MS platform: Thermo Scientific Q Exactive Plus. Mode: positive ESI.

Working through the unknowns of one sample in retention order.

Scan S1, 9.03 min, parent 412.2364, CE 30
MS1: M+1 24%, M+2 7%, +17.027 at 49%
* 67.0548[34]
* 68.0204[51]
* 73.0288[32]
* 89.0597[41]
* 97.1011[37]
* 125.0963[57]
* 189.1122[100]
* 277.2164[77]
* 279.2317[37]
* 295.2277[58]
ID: Tentative composition C18H38NO7S+. Estimated probability 0.72.
Peak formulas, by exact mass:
  67.0548 = C5H7+
  73.0288 = C3H5O2+
  89.0597 = C4H9O2+
  97.1011 = C7H13+
  125.0963 = C8H13O+
  189.1122 = C9H17O4+

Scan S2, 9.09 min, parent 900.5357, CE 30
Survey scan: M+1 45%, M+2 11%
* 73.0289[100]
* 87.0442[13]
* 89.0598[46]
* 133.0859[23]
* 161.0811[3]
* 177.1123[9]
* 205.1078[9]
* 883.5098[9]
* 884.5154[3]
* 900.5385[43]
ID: Tentative composition C39H82NO21+. Estimated probability 0.57.
Structure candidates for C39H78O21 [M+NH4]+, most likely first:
  O=C(O)CCOCCOCCOCCOCCOCCOCCOCCOCCOCCOCCOCCOCCOCCOCCOCCOCCOCCOCCO 0.11
  O=COCCOCCOCCOCCOCCOCCOCCOCCOCCOCCOCCOCCOCCOCCOCCOCCOCCOCCOCCO (in silico) 0.09
  COC(=O)COCCOCCOCCOCCOCCOCCOCCOCCOCCOCCOCCOCCOCCOCCOCCOCCOCCOCCO 0.06
  other 0.74
Peak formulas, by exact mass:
  73.0289 = C3H5O2+
  87.0442 = C4H7O2+
  89.0598 = C4H9O2+
  177.1123 = C8H17O4+
  205.1078 = C9H17O5+
  883.5098 = C39H79O21+ (loss of NH3)
  900.5385 = C39H82NO21+ (precursor)

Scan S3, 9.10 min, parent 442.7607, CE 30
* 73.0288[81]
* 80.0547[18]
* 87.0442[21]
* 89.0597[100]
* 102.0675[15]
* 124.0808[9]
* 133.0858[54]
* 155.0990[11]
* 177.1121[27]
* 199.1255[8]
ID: Fragments with one fitting formula: 89.0597 C4H9O2+, 87.0442 C4H7O2+, 73.0288 C3H5O2+. Possible markers: 89.0597 (polyethylene glycol unit). The spectrum may be mixed.
